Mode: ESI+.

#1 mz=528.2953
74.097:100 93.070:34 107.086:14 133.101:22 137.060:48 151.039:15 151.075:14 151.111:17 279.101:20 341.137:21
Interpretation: Assigned ions: 151.111 C10H15O+, 151.039 C8H7O3+, 137.060 C8H9O2+, 93.070 C7H9+. Best ion formula, uncertain: C30H42NO7+. Estimated probability 0.52. tR 517 s.

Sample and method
Source given for the study: environmental samples
Mass spectrometer: Q Exactive HF
Preparation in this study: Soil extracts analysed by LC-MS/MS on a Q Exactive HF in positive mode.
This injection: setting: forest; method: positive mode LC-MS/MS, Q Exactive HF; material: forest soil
Title: Tuebingen Forest Soil Meta-Metabolome
